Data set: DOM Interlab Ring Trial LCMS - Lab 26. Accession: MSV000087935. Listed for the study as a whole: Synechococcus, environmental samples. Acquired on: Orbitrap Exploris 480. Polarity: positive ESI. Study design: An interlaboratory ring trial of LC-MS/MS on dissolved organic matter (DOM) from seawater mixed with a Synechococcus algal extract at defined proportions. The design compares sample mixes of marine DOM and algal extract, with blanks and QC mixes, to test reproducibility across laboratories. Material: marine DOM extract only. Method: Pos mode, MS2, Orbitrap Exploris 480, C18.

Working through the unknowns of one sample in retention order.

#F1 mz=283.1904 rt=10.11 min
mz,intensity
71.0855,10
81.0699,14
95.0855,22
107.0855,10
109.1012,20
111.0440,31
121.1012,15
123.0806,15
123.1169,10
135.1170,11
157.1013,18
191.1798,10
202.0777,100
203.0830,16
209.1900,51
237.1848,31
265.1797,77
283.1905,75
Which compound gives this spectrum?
Ion C16H27O4+, likely [M+H]+ of C16H26O4; structure open. Confidence 0.85.
Assigned peaks: 283.1905 C16H27O4+ precursor | 265.1797 C16H25O3+ (H2O lost) | 237.1848 C15H25O2+ (CH2O2 lost) | 209.1900 C14H25O+ (C2H2O3 lost) | 191.1798 C14H23+ (C2H4O4 lost) | 135.1170 C10H15+ | 123.1169 C9H15+ | 121.1012 C9H13+ | 111.0440 C6H7O2+ | 109.1012 C8H13+ | 107.0855 C8H11+ | 95.0855 C7H11+ | 81.0699 C6H9+ | 71.0855 C5H11+

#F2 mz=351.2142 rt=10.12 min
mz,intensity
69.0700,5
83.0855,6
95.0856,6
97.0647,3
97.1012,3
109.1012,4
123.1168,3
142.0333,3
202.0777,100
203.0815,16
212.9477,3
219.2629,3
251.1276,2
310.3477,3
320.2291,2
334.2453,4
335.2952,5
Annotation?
Ion formula probably C18H32NaO5+. This scan alone may not settle the call. Much of the strong signal is not assigned to this ion.

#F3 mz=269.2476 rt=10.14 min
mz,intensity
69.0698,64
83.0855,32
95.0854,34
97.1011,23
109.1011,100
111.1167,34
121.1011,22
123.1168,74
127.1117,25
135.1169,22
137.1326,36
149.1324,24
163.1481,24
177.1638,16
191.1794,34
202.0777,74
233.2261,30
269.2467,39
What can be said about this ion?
Ion C17H33O2+, likely [M+H]+ of C17H32O2; structure open. Confidence 0.84.
Candidates for C17H32O2 [M+H]+, with the chance of each: 16% CC(O)CC1C(C)(O)CCC2C(C)(C)CCCC21C | 84% not listed
Assigned peaks: 269.2467 C17H33O2+ precursor | 233.2261 C17H29+ (2 H2O lost) | 191.1794 C14H23+ (C3H10O2 lost) | 137.1326 C10H17+ | 135.1169 C10H15+ | 127.1117 C8H15O+ | 123.1168 C9H15+ | 121.1011 C9H13+ | 111.1167 C8H15+ | 109.1011 C8H13+ | 97.1011 C7H13+ | 95.0854 C7H11+ | 83.0855 C6H11+ | 69.0698 C5H9+

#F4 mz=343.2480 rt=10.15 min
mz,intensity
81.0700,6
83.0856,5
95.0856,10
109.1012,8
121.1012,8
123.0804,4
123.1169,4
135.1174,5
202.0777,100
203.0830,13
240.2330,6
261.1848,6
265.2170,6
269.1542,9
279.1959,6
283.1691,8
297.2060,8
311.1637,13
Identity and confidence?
Ion formula probably C19H35O5+. Much of the strong signal is not assigned to this ion.

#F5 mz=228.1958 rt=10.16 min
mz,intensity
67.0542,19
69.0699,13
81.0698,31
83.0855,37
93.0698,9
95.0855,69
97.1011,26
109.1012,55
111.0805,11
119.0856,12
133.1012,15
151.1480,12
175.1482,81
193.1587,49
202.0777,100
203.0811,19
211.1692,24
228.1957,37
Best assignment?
Ion formula C13H26NO2+; adduct and structure open. Confidence 1.00.
Assigned peaks: 228.1957 C13H26NO2+ precursor | 211.1692 C13H23O2+ (NH3 lost) | 193.1587 C13H21O+ (H2O + NH3 lost) | 175.1482 C13H19+ (2 H2O + NH3 lost) | 151.1480 C11H19+ (C2H7NO2 lost) | 133.1012 C10H13+ (C3H13NO2 lost) | 119.0856 C9H11+ | 111.0805 C7H11O+ | 109.1012 C8H13+ | 97.1011 C7H13+ | 95.0855 C7H11+ | 93.0698 C7H9+ | 83.0855 C6H11+ | 81.0698 C6H9+ | 69.0699 C5H9+ | 67.0542 C5H7+

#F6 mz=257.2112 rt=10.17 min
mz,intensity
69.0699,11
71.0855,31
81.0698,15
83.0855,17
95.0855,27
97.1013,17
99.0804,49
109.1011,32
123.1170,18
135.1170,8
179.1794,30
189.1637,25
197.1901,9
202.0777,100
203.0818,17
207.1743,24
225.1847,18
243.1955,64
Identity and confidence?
Ion C15H29O3+, likely [M+H]+ of C15H28O3; structure open. Confidence 0.94.
Assigned peaks: 243.1955 C14H27O3+ (CH2 lost) | 225.1847 C14H25O2+ (CH4O lost) | 207.1743 C14H23O+ (CH6O2 lost) | 197.1901 C13H25O+ (C2H4O2 lost) | 189.1637 C14H21+ (CH8O3 lost) | 179.1794 C13H23+ (C2H6O3 lost) | 135.1170 C10H15+ | 123.1170 C9H15+ | 109.1011 C8H13+ | 99.0804 C6H11O+ | 97.1013 C7H13+ | 95.0855 C7H11+ | 83.0855 C6H11+ | 81.0698 C6H9+ | 71.0855 C5H11+ | 69.0699 C5H9+

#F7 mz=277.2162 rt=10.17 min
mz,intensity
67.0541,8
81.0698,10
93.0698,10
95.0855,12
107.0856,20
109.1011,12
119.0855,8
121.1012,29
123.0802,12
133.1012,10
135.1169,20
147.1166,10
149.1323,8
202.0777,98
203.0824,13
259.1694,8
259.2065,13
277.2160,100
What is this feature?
Ion formula C18H29O2+; adduct and structure open. Confidence 1.00.
Assigned peaks: 277.2160 C18H29O2+ precursor | 259.2065 C18H27O+ (H2O lost) | 149.1323 C11H17+ | 147.1166 C11H15+ | 135.1169 C10H15+ | 133.1012 C10H13+ | 121.1012 C9H13+ | 119.0855 C9H11+ | 109.1011 C8H13+ | 107.0856 C8H11+ | 95.0855 C7H11+ | 93.0698 C7H9+ | 81.0698 C6H9+ | 67.0541 C5H7+

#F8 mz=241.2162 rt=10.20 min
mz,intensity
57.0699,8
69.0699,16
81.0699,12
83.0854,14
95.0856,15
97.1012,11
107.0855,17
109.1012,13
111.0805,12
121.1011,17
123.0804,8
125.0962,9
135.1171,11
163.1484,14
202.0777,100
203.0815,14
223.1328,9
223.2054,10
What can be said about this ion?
Ion C15H29O2+, likely [M+H]+ of C15H28O2; structure open. Confidence 1.00.
Candidates for C15H28O2 [M+H]+, with the chance of each: 16% Menthyl isovalerate, CC(C)CC(=O)OC1CC(C)CCC1C(C)C | 84% not listed
Assigned peaks: 223.2054 C15H27O+ (H2O lost) | 163.1484 C12H19+ (C3H10O2 lost) | 125.0962 C8H13O+ | 121.1011 C9H13+ | 111.0805 C7H11O+ | 109.1012 C8H13+ | 107.0855 C8H11+ | 97.1012 C7H13+ | 95.0856 C7H11+ | 83.0854 C6H11+ | 81.0699 C6H9+ | 69.0699 C5H9+ | 57.0699 C4H9+
